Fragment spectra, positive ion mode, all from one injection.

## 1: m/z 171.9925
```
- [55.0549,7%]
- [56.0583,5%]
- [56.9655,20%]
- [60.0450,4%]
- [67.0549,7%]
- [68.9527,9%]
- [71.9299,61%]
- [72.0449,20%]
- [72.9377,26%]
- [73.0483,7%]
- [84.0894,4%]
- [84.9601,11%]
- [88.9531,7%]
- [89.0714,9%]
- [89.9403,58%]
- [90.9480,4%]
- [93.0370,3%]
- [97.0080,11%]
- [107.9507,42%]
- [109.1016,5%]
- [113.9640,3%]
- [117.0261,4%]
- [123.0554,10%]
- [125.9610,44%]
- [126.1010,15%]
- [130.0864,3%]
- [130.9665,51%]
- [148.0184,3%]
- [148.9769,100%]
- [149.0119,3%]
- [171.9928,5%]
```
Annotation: Likely inorganic or metal-containing ion. (p = 0.80). Observed at 5.0 min.

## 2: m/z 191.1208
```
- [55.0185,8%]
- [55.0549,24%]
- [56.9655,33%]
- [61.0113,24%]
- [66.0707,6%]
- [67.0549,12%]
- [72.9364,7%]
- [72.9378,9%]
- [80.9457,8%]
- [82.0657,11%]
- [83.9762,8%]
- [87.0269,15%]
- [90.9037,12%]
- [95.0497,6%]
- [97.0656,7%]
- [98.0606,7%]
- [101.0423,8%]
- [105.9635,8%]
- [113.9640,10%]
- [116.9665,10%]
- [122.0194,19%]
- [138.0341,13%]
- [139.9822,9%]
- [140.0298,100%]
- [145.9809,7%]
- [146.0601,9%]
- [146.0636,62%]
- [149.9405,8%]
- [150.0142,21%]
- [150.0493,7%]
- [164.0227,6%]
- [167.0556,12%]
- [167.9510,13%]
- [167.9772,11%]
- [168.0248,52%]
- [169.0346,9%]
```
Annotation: Losses from the precursor: C2H7N to 146.0636. Small ions: 55.0549 C4H7+. Observed at 5.0 min.

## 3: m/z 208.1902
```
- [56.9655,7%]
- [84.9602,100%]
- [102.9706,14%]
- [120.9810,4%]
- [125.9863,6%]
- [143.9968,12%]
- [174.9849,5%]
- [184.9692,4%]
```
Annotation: Likely inorganic or metal-containing ion. This scan alone may not settle the call. (p = 0.78). Observed at 5.0 min.

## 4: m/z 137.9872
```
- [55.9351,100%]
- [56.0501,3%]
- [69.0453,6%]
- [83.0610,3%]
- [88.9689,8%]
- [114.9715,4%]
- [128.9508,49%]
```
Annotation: Likely inorganic or metal-containing ion. (p = 0.80). Observed at 5.1 min.

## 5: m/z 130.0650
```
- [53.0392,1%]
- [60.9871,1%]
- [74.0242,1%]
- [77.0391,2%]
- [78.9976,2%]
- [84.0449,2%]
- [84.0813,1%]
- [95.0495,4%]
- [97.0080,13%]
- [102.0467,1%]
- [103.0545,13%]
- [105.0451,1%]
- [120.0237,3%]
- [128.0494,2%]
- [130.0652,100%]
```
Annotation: Composition C9H8N+; not identified further. Observed at 5.1 min.

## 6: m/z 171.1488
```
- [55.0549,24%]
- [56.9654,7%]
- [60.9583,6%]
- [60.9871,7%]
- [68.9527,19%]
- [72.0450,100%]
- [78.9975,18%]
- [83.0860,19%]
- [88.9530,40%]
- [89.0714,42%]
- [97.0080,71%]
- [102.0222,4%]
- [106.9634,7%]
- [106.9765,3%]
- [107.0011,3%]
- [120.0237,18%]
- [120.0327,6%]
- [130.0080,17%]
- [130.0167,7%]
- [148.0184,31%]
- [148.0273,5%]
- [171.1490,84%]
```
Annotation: Tentatively 3-Cyclohexyl-1,1-dimethylurea, CN(C)C(=O)NC1CCCCC1 (C9H18N2O, [M+H]+). Observed at 5.1 min.

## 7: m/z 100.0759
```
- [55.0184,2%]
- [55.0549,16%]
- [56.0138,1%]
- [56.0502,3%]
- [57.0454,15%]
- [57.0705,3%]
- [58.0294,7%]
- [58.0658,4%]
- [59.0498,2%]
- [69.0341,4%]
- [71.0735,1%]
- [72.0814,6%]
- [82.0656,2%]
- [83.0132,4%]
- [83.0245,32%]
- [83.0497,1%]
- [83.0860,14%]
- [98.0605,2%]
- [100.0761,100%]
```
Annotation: Best ion formula, uncertain: C5H10NO+. Observed at 5.1 min.

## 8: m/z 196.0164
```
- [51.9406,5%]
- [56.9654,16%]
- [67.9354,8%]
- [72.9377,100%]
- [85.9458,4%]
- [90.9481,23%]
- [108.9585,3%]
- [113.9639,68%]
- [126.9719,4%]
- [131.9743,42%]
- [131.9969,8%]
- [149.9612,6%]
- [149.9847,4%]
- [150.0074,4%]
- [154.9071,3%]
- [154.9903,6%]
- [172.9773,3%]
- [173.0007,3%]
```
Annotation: Likely inorganic or metal-containing ion. (p = 0.80). Observed at 5.1 min.

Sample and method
Source: Arabidopsis thaliana
Mass spectrometer: Q Exactive
Treatment: wounding
Material: leaves
Setting: far-red enriched light
Method: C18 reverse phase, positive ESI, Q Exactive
Time: 0 h after wounding
Genotype: sulfotransferase 2a mutant
Extract: methanol-water (1:1)
Study: Athaliana WT mutant 0-6h positive mode
